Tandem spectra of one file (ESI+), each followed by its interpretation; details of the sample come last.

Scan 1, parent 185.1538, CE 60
55.0552 100 C4H7+
57.0708 16 C4H9+
57.9358 12
58.9436 9
61.9288 18
67.0551 16 C5H7+
69.0707 68 C5H9+
75.9461 7
79.0550 13 C6H7+
81.0706 20 C6H9+
83.0497 5 C5H7O+
83.0863 36 C6H11+
91.0548 6 C7H7+
93.0706 19 C7H9+
95.0500 5 C6H7O+
95.0862 8 C7H11+
97.0654 13 C6H9O+
97.1017 6 C7H13+
107.0860 15 C8H11+
109.1016 7 C8H13+
111.0809 9 C7H11O+
116.9724 34
117.9804 8
120.9652 16
121.1014 6 C9H13+
142.0776 5
149.1327 27 C11H17+
167.1431 9 C11H19O+
-> C11H21O2+; most likely C11H20O2 as [M+H]+. No structure assigned. Confidence 0.76. Eluted at 536 s.

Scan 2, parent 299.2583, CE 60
55.0552 53 C4H7+
57.0708 100 C4H9+
58.0742 3
67.0551 49 C5H7+
69.0707 26 C5H9+
71.0863 53 C5H11+
79.0549 18 C6H7+
81.0706 56 C6H9+
83.0863 17 C6H11+
91.0547 5 C7H7+
93.0702 3
95.0861 21 C7H11+
97.1018 10 C7H13+
107.0860 4
109.1016 9 C8H13+
121.1014 3
123.1169 6 C9H15+
141.1272 24 C9H17O+
186.2217 5
-> C18H35O3+; most likely C18H34O3 as [M+H]+. No structure assigned. Class: Fatty Acyls. Confidence 0.79. Eluted at 663 s.
Chance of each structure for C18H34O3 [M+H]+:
  9-Oxooctadecanoic acid, CCCCCCCCCC(=O)CCCCCCCC(=O)O (30%)
  10-Oxooctadecanoic acid, CCCCCCCCC(=O)CCCCCCCCC(=O)O (5%)
  FA 18:1+1O, CCCCCCCCC1OC1CCCCCCCC(=O)O (4%)
  not listed (61%)

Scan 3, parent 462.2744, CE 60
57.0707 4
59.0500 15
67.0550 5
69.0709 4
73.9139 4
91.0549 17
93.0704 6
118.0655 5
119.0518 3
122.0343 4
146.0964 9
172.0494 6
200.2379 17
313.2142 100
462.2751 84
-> Small ions: 93.0704 C7H9+, 91.0549 C7H7+. Often a marker: 91.0549 (benzyl or tropylium); isomers are possible. Formula: undetermined. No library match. Eluted at 590 s.

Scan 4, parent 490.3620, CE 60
59.0501 2 C3H7O+
67.0778 2
70.0660 4 C4H8N+
87.0449 2 C4H7O2+
180.1275 2 C10H16N2O+•
200.8027 2
221.9964 2
401.3200 2
490.3619 100 C26H49N3NaO4+ precursor
-> Tentative composition C26H49N3NaO4+. Another ion of the same compound would help confirm this. Confidence 0.72. Eluted at 568 s.

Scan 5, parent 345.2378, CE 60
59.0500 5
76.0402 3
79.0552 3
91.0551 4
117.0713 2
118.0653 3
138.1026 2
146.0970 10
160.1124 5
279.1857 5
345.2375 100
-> Small ions: 146.0970 C10H12N+, 118.0653 C8H8N+, 91.0551 C7H7+, 76.0402 C2H6NO2+. Often a marker: 91.0551 (benzyl or tropylium); isomers are possible. Formula: undetermined. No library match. Eluted at 534 s.

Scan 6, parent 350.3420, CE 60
55.0552 100 C4H7+
57.0708 22 C4H9+
58.9935 6
67.0551 30 C5H7+
69.0708 52 C5H9+
71.0864 34 C5H11+
73.0291 10
81.0705 47 C6H9+
83.0861 12 C6H11+
88.1128 88 C5H14N+
91.0550 5 C7H7+
93.0707 9 C7H9+
95.0860 12 C7H11+
128.8737 6
132.9412 7
133.1017 6 C10H13+
156.1388 7 C9H18NO+
170.1533 7
191.1000 6
214.1401 6
333.1039 7
350.3416 21 C23H44NO+ precursor
-> [M+H]+ of C23H43NO; probably amylamine-C18:2, CCCCCC=CCC=CCCCCCCCC(=O)NCCCCC or a near isomer. Class: Fatty Acyls. Confidence 0.84. Eluted at 705 s.
Chance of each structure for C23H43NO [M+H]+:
  amylamine-C18:2, CCCCCC=CCC=CCCCCCCCC(=O)NCCCCC (34%)
  not listed (66%)

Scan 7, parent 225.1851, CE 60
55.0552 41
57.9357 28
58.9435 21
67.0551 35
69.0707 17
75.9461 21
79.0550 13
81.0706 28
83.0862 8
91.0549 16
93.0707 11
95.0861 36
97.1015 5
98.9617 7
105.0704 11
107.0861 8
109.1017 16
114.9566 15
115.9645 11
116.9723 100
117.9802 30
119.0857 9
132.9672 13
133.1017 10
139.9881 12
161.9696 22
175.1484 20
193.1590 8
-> Composition C14H25O2+; not identified further. Much of the strong signal is not assigned to this ion. Eluted at 603 s.

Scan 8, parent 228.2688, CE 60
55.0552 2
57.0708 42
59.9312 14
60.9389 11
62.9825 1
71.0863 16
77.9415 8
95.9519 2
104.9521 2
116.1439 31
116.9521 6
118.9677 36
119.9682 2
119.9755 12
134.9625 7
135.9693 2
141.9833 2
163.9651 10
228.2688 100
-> Tentative composition C15H34N+. Eluted at 767 s.

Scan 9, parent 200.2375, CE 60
57.0708 8 C4H9+
92.3034 1
116.1438 16 C7H18N+
200.2375 100 C13H30N+ precursor
-> Composition C13H30N+; not identified further. Class: Organonitrogen compounds. A better scan would help confirm this. Confidence 0.97. Eluted at 607 s.

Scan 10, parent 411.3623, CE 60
55.0552 100 C4H7+
57.0708 15 C4H9+
59.0501 5 C3H7O+
62.9828 4
67.0550 11 C5H7+
69.0707 47 C5H9+
71.0863 5 C5H11+
73.0292 5
79.0551 21 C6H7+
81.0706 28 C6H9+
83.0862 82 C6H11+
87.0446 5
91.0547 16 C7H7+
93.0707 12 C7H9+
95.0860 12 C7H11+
97.0654 64 C6H9O+
97.1017 4
105.0701 6 C8H9+
107.0859 5 C8H11+
109.0652 53 C7H9O+
119.0859 5 C9H11+
121.1015 3
173.0961 10 C12H13O+
310.3613 4
393.3158 3
411.3640 4 C29H47O+ precursor
-> [M+H]+ of C29H46O; best candidate, uncertain: Stigmasta-4,22-dien-3-one, CCC(C=CC(C)C1CCC2C3CCC4=CC(=O)CCC4(C)C3CCC12C)C(C)C. Class: Steroids and steroid derivatives. Confidence 0.56. Eluted at 726 s.
Chance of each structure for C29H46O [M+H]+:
  Stigmasta-4,22-dien-3-one, CCC(C=CC(C)C1CCC2C3CCC4=CC(=O)CCC4(C)C3CCC12C)C(C)C (56%)
  not listed (44%)

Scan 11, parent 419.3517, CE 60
99.0448 12 C5H7O2+
111.0447 7 C6H7O2+
125.0600 29 C7H9O2+
141.0548 5 C7H9O3+
153.0548 100 C8H9O3+
419.3524 7 C27H47O3+ precursor
-> C27H47O3+; most likely C27H46O3 as [M+H]+. No structure assigned. Confidence 0.89. Eluted at 720 s.
Chance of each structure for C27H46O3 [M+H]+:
  CCCCCCCCCCCCCCCCCCCCC1=CC(=O)C=C(OC)C1=O (in silico) (8%)
  COc1c(O)cc(O)cc1CCC(C)CCCC(C)CCCC(C)CCC=C(C)C (4%)
  not listed (88%)

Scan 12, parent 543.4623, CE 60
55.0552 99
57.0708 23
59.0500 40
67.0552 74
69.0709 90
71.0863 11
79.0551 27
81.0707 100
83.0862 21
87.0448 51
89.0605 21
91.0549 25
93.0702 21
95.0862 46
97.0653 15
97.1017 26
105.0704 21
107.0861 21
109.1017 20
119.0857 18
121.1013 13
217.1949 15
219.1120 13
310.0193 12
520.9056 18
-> Small ions: 109.1017 C8H13+, 107.0861 C8H11+, 105.0704 C8H9+, 97.1017 C7H13+, 97.0653 C6H9O+, 95.0862 C7H11+, 93.0702 C7H9+, 91.0549 C7H7+, 89.0605 C4H9O2+, 87.0448 C4H7O2+, 83.0862 C6H11+, 81.0707 C6H9+, 79.0551 C6H7+, 71.0863 C5H11+. Often a marker: 91.0549 (benzyl or tropylium), 89.0605 (polyethylene glycol unit); isomers are possible. Formula: undetermined. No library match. Eluted at 643 s.

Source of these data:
Organism: Rattus norvegicus
Instrument: Thermo Q Exactive Orbitrap
Time: 2 weeks
Health: CCl4-induced liver fibrosis
Material: feces
Treatment: normal saline (CCl4 model control)
Sample: concentration: 0.90%; sample source: normal saline
Dataset: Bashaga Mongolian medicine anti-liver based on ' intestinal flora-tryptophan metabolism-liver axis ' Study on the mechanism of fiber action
